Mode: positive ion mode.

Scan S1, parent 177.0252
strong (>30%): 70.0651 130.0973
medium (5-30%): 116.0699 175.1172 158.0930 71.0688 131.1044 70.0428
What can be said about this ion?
No confident formula. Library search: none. tR 14 s.

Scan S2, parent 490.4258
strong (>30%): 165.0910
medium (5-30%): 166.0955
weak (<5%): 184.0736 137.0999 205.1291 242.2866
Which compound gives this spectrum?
Tentatively alpha-TOCHOPHERYL ACETATE, CC(=O)Oc1c(C)c(C)c2c(c1C)CCC(C)(CCCC(C)CCCC(C)CCCC(C)C)O2 or a related isomer (C31H52O3, [M+NH4]+). Estimated probability 0.60. tR 561 s.
Possible structures for C31H52O3 [M+NH4]+ (probability): alpha-TOCHOPHERYL ACETATE, CC(=O)Oc1c(C)c(C)c2c(c1C)CCC(C)(CCCC(C)CCCC(C)CCCC(C)C)O2, p=0.36 | Cc1c(C)c2c(c(C)c1O)CCC(C)(C(CC=O)CCC(C)CCCC(C)CCCC(C)C)O2, p=0.23 | CCCCCCCCCCCCCCCCC1(C)CCc2c(C)c(OC(C)=O)c(C)c(C)c2O1, p=0.08 | C=C(CCCC(C)CCCC(C)CCCC(C)C)CCc1c(C)c(OC(C)=O)c(C)c(C)c1O, p=0.07 | CC(=O)Oc1c(C)c(C)c2c(c1C)CCC(C)(CCCCC(C)CCCC(C)CCC(C)C)O2, p=0.05 | something else, p=0.21
Fragment ions: 165.0910: C10H13O2+

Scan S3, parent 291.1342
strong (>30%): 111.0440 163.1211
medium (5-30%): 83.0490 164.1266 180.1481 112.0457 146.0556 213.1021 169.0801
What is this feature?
C15H19N2O4+; most likely C15H18N2O4 as [M+H]+. No structure assigned. Estimated probability 0.77. tR 177 s.
Fragment ions: 83.0490: C5H7O+ | 111.0440: C6H7O2+ | 213.1021: C13H13N2O+ (C2H6O3 lost)

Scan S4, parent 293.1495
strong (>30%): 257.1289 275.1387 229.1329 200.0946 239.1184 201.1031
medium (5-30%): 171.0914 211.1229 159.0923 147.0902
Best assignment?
Best ion formula, uncertain: C15H21N2O4+. Estimated probability 0.54. tR 203 s.
Fragment ions: 159.0923: C10H11N2+ | 171.0914: C11H11N2+ | 200.0946: C12H12N2O+• | 211.1229: C14H15N2+ (CH6O4 lost) | 229.1329: C14H17N2O+ (CH2O2 + H2O lost) | 239.1184: C15H15N2O+ (3 H2O lost) | 257.1289: C15H17N2O2+ (2 H2O lost) | 275.1387: C15H19N2O3+ (H2O lost)

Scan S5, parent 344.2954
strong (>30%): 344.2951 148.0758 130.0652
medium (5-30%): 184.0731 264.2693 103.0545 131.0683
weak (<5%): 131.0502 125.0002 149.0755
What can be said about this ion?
Low-mass fragments fit 130.0652 C9H8N+, 103.0545 C8H7+. No confident formula. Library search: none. tR 538 s.

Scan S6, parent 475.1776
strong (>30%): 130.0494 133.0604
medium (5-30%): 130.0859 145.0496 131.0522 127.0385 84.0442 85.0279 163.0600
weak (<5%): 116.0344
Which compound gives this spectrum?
Low-mass fragments fit 163.0600 C6H11O5+, 145.0496 C6H9O4+, 130.0859 C6H12NO2+, 130.0494 C5H8NO3+, 127.0385 C6H7O3+, 85.0279 C4H5O2+, 84.0442 C4H6NO+. No confident formula. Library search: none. tR 20 s.

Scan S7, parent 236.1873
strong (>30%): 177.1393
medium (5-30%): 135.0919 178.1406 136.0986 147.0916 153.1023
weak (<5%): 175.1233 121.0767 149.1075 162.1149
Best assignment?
Best ion formula, uncertain: C12H22N5+. This spectrum alone may not be enough to confirm it. Estimated probability 0.60. tR 195 s.
Fragment ions: 121.0767: C7H9N2+ | 135.0919: C8H11N2+ | 147.0916: C9H11N2+ (C3H11N3 lost) | 175.1233: C11H15N2+ (CH7N3 lost) | 177.1393: C11H17N2+ (CH5N3 lost)

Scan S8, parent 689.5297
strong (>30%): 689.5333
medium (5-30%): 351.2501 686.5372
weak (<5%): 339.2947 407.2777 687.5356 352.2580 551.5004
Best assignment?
Best ion formula, uncertain: C40H74NaO7+. tR 656 s.
Fragment ions: 351.2501: C19H36NaO4+ | 689.5333: precursor

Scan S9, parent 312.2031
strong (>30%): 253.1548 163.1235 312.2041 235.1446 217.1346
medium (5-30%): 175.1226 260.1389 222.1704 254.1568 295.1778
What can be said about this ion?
Best ion formula, uncertain: C14H26N5O3+. Estimated probability 0.59. tR 52 s.
Fragment ions: 163.1235: C10H15N2+ | 175.1226: C11H15N2+ | 222.1704: C11H20N5+ (C3H6O3 lost) | 235.1446: C13H19N2O2+ (CH7N3O lost) | 253.1548: C13H21N2O3+ (CH5N3 lost) | 312.2041: precursor

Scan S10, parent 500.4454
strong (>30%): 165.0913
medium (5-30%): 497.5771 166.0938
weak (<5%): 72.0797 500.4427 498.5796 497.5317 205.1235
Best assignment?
Low-mass fragments fit 165.0913 C10H13O2+. Ranked ion formulas (unconfirmed): C33H58NO2+ (38% of fragment height). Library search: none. tR 643 s.

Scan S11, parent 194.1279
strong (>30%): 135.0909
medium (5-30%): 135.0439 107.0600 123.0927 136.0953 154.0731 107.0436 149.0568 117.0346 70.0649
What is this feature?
Low-mass fragments fit 135.0909 C8H11N2+, 107.0600 C6H7N2+, 70.0649 C4H8N+. No confident formula. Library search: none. tR 103 s.

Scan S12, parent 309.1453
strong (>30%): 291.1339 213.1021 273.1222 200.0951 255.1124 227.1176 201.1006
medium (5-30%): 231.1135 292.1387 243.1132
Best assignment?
Best ion formula, uncertain: C15H21N2O5+. This ion alone may not settle the call. Estimated probability 0.61. tR 175 s.
Fragment ions: 213.1021: C13H13N2O+ (C2H8O4 lost) | 227.1176: C14H15N2O+ (CH6O4 lost) | 243.1132: C14H15N2O2+ (CH6O3 lost) | 255.1124: C15H15N2O2+ (3 H2O lost) | 273.1222: C15H17N2O3+ (2 H2O lost) | 291.1339: C15H19N2O4+ (H2O lost)

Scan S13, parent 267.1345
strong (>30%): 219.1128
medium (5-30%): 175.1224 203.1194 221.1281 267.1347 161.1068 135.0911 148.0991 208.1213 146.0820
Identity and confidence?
C13H19N2O4+; most likely C13H18N2O4 as [M+H]+. No structure assigned. Likely class: Diazines. Estimated probability 0.82. tR 189 s.
Fragment ions: 135.0911: C8H11N2+ | 148.0991: C9H12N2+• | 161.1068: C10H13N2+ | 175.1224: C11H15N2+ (C2H4O4 lost) | 208.1213: C11H16N2O2+• | 219.1128: C12H15N2O2+ (CH4O2 lost) | 221.1281: C12H17N2O2+ (CH2O2 lost) | 267.1347: precursor

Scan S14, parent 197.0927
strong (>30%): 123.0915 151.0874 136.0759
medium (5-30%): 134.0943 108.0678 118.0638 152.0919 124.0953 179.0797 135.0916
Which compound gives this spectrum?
C9H13N2O3+; most likely C9H12N2O3 as [M+H]+. No structure assigned. Estimated probability 0.78. tR 59 s.
Fragment ions: 108.0678: C6H8N2+• | 123.0915: C7H11N2+ (C2H2O3 lost) | 135.0916: C8H11N2+ (CH2O3 lost) | 136.0759: C8H10NO+ (CH3NO2 lost)

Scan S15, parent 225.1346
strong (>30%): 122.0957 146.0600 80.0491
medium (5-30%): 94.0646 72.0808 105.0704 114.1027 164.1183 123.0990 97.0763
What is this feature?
C10H17N4O2+; most likely C10H16N4O2 as [M+H]+. No structure assigned. Estimated probability 0.82. tR 45 s.
Fragment ions: 72.0808: C4H10N+ | 80.0491: C5H6N+ | 94.0646: C6H8N+ | 97.0763: C5H9N2+ | 105.0704: C8H9+ | 114.1027: C5H12N3+ | 122.0957: C8H12N+ | 146.0600: C9H8NO+ (CH9N3O lost) | 164.1183: C9H14N3+ (CH3NO2 lost)

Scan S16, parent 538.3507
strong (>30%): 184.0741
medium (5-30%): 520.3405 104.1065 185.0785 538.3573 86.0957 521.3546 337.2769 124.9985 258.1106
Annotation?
Losses from the precursor: H2O to 520.3405. Low-mass fragments fit 104.1065 C5H14NO+, 86.0957 C5H12N+. No confident formula. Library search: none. tR 354 s.

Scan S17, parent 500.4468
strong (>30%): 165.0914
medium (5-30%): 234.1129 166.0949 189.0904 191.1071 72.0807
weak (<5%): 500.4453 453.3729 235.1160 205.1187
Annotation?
Ranked ion formulas (unconfirmed): C33H58NO2+ (43% of fragment height). The first would be C33H57NO2 as [M+H]+. Under C33H58NO2+: assigned ions: 191.1071 C12H15O2+, 189.0904 C12H13O2+, 165.0914 C10H13O2+, 72.0807 C4H10N+. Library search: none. tR 606 s.

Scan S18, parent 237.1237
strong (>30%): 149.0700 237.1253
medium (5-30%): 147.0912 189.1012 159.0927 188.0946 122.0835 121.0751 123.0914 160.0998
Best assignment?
Low-mass fragments fit 147.0912 C9H11N2+, 123.0914 C7H11N2+. No confident formula. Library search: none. tR 104 s.

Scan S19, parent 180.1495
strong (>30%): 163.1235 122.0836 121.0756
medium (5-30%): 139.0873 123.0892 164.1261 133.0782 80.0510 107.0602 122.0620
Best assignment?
Best ion formula, uncertain: C10H18N3+. This spectrum alone may not be enough to confirm it. Estimated probability 0.81. tR 51 s.
Fragment ions: 107.0602: C6H7N2+ (C4H11N lost) | 121.0756: C7H9N2+ (C3H9N lost) | 122.0836: C7H10N2+• | 163.1235: C10H15N2+ (NH3 lost)

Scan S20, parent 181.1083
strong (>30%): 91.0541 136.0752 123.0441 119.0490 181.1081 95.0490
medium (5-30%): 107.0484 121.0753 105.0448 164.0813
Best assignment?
Best ion formula, uncertain: C8H13N4O+. tR 22 s.

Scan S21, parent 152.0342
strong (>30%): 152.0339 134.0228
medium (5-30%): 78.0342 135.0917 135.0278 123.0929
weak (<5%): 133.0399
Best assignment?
Best ion formula, uncertain: C7H6NO3+. Estimated probability 0.65. tR 68 s.
Possible structures for C7H5NO3 [M+H]+ (probability): 2-oxoazepine-3-carboxylic acid, O=C(O)c1ccccnc1=O, p=0.18 | 2-Nitrosobenzoic acid, O=Nc1ccccc1C(=O)O, p=0.04 | something else, p=0.78
Fragment ions: 78.0342: C5H4N+ (C2H2O3 lost) | 134.0228: C7H4NO2+ (H2O lost) | 152.0339: precursor

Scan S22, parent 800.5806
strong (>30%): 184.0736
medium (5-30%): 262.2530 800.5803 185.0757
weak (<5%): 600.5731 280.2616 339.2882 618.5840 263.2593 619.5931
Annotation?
Likely the lipid PC 36:3;O (C44H82NO9P, [M+H]+). Estimated probability 0.84. tR 699 s.
Fragment ions: 184.0736: C5H15NO4P+ | 262.2530: C18H32N+ | 800.5803: precursor

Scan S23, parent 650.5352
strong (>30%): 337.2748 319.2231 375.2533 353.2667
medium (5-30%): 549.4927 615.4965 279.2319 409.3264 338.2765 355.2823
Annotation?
Best ion formula, uncertain: C39H72NO6+. This ion alone may not settle the call. Estimated probability 0.85. tR 650 s.
Fragment ions: 279.2319: C18H31O2+ | 337.2748: C24H35N+• | 353.2667: C21H37O4+ | 355.2823: C21H39O4+ | 615.4965: C39H67O5+ (H2O + NH3 lost)

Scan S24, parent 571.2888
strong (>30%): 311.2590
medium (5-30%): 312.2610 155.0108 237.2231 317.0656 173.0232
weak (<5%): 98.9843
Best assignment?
Best ion formula, uncertain: C25H48O12P+. tR 383 s.

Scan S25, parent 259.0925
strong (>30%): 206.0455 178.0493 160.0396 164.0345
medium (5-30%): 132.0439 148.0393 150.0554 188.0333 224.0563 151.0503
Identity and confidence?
The ion is C10H15N2O6+. Estimated probability 0.99. tR 30 s.
Fragment ions: 132.0439: C8H6NO+ | 148.0393: C8H6NO2+ | 150.0554: C8H8NO2+ | 151.0503: C7H7N2O2+ | 160.0396: C9H6NO2+ (CH9NO4 lost) | 164.0345: C8H6NO3+ (C2H9NO3 lost) | 178.0493: C9H8NO3+ (CH7NO3 lost) | 188.0333: C10H6NO3+ (H9NO3 lost)

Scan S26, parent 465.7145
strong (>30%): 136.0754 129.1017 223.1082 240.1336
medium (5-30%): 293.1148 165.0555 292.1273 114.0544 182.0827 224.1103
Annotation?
Low-mass fragments fit 136.0754 C8H10NO+, 114.0544 C5H8NO2+. No confident formula. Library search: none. tR 195 s.

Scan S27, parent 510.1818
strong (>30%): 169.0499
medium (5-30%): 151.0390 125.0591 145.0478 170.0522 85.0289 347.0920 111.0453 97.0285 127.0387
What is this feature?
Tentatively COc1cc(C(=O)OC2OC(CO)C(O)C(O)C2O)ccc1OC1OC(CO)C(O)C(O)C1O or a related isomer (C20H28O14, [M+NH4]+). Estimated probability 0.51. tR 39 s.
Fragment ions: 85.0289: C4H5O2+ | 97.0285: C5H5O2+ | 125.0591: C7H9O2+ | 127.0387: C6H7O3+ | 151.0390: C8H7O3+ | 169.0499: C8H9O4+

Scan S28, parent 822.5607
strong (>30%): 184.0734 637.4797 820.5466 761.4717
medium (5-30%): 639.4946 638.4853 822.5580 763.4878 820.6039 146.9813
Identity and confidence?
A weak lead: PC 38:6;O, C46H80NO9P, [M+H]+. Estimated probability 0.54. tR 585 s.
Fragment ions: 184.0734: C5H15NO4P+ | 639.4946: C34H72O8P+ | 763.4878: C43H72O9P+ (C3H9N lost) | 822.5580: precursor

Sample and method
Source given for the study: food metagenome
Instrument: maXis
Material: Licorice
Setting: solid material, frozen
Method: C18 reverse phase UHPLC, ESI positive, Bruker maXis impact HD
Extract: ethanol-water (19:1)
Food category: food_source_plant
Data set: GFOP - Food - Beverage - Data set 1
Keywords: GFOP, Food, Beverage, FoodOmics, untargeted metabolomics
